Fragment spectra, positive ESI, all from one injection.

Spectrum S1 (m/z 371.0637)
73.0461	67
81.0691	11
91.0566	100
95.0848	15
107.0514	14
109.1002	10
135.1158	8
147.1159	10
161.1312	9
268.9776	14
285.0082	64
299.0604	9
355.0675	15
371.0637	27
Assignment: Likely siloxane background ion. Retention time: 390 s.

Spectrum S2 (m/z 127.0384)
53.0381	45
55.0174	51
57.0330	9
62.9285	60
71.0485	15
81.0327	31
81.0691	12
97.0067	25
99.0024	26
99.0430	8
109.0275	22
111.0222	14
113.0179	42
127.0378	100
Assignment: Ion formula C6H7O3+; adduct and structure open. Retention time: 390 s.

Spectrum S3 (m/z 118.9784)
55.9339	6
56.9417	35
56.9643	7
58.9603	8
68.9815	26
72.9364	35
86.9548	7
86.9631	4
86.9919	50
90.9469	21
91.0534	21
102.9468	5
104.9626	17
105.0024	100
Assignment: Probably not a sample metabolite as such: iron adduct ion, FeC2H7O2+. Retention time: 390 s.

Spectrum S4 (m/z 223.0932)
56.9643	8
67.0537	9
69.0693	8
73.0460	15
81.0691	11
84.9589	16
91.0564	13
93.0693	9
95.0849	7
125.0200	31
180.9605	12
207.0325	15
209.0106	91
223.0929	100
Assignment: Ion formula probably C10H16NaO4+. A better scan would help confirm this. Some main peaks are unassigned, so the spectrum may be mixed. Retention time: 390 s.

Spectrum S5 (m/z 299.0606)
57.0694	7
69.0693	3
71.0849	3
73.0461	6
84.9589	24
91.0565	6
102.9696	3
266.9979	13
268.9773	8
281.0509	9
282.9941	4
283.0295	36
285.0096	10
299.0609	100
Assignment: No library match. No confident formula. Fragments with one fitting formula: 71.0849 C5H11+, 69.0693 C5H9+, 57.0694 C4H9+. Retention time: 390 s.

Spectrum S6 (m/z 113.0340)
53.0017	3
56.9643	9
62.9285	20
67.0536	10
68.0125	5	C3H2NO+
69.0441	5	C3H5N2+
70.0281	100	C3H4NO+
71.0485	6
80.9444	4
95.0232	9	C4H3N2O+
96.0072	62	C4H2NO2+
97.0069	4
99.0025	4
113.0337	91	C4H5N2O2+ precursor
Assignment: Tentatively Uracil, O=c1cc[nH]c(=O)[nH]1 (C4H4N2O2, [M+H]+). Likely class: Diazines. Retention time: 391 s.
Candidates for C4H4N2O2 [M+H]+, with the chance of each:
- Uracil, O=c1cc[nH]c(=O)[nH]1 (0.60)
- not listed (0.40)

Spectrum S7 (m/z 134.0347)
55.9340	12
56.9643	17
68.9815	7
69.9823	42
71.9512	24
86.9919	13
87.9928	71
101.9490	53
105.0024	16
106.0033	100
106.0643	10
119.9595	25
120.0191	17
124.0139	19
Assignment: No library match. No confident formula. Precursor loses C2H4 to 106.0033, C2H6O to 87.9928. Retention time: 391 s.

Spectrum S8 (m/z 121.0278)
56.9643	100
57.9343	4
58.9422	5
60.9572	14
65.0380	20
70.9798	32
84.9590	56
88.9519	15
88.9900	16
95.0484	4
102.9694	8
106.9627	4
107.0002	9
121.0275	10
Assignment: Probably not a sample metabolite as such: calcium adduct ion, CaCH9N2O2+. Retention time: 391 s.

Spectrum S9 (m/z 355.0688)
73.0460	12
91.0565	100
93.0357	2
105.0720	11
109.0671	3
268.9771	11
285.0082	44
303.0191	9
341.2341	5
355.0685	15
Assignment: Likely siloxane background ion. Retention time: 393 s.

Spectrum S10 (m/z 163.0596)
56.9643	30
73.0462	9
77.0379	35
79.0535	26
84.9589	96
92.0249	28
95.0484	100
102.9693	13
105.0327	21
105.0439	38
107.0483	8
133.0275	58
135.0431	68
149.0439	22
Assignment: Ion formula probably C6H11O5+. Retention time: 393 s.

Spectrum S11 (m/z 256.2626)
55.0536	4	C4H7+
57.0694	20	C4H9+
69.0693	5	C5H9+
71.0848	6	C5H11+
74.0594	6	C3H8NO+
84.9589	14
88.0749	23	C4H10NO+
102.0904	13	C5H12NO+
116.1061	6	C6H14NO+
214.9302	5
229.0000	4
232.9435	3
242.9283	3
256.2623	100	C16H34NO+ precursor
Assignment: Likely Palmitamide, CCCCCCCCCCCCCCCC(N)=O or a close isomer (C16H33NO, [M+H]+). Likely class: Fatty Acyls. Retention time: 393 s.
Candidates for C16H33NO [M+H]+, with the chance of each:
- Palmitamide, CCCCCCCCCCCCCCCC(N)=O (0.44)
- not listed (0.56)

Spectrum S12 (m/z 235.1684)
55.0539	9	C4H7+
56.9643	13
57.0694	100	C4H9+
67.0537	7	C5H7+
69.0694	7	C5H9+
81.0692	9	C6H9+
84.9589	20
91.0534	8	C7H7+
93.0689	7	C7H9+
95.0850	7	C7H11+
105.0690	7	C8H9+
121.1006	7	C9H13+
179.1057	46	C11H15O2+
235.1682	85	C15H23O2+ precursor
Assignment: Tentatively 3,5-Ditert-butyl-4-hydroxybenzaldehyde, CC(C)(C)c1cc(C=O)cc(C(C)(C)C)c1O or a related isomer (C15H22O2, [M+H]+). Retention time: 393 s.
Candidates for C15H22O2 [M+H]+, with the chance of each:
- 3,5-Ditert-butyl-4-hydroxybenzaldehyde, CC(C)(C)c1cc(C=O)cc(C(C)(C)C)c1O (0.36)
- 3,5-Di-tert-butylsalicylaldehyde, CC(C)(C)c1cc(C=O)c(O)c(C(C)(C)C)c1 (0.12)
- not listed (0.52)

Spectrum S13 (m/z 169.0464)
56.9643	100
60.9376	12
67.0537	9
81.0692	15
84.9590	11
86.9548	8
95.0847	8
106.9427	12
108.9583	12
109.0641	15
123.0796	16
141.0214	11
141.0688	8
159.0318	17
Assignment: Ion formula probably C8H9O4+. Some main peaks are unassigned, so the spectrum may be mixed. Retention time: 393 s.

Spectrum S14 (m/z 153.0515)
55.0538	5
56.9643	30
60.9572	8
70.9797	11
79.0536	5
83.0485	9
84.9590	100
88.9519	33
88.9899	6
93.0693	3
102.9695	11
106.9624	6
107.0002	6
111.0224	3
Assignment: Ion formula probably C6H10NaO3+. Some main peaks are unassigned, so the spectrum may be mixed. Retention time: 393 s.

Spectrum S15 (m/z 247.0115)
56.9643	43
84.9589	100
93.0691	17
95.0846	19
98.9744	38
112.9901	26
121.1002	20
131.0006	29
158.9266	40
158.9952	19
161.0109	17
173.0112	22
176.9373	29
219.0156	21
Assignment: Probably not a sample metabolite as such: calcium adduct ion, CaC7H11O7+. Retention time: 394 s.

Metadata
Instrument: Orbitrap Fusion Lumos
This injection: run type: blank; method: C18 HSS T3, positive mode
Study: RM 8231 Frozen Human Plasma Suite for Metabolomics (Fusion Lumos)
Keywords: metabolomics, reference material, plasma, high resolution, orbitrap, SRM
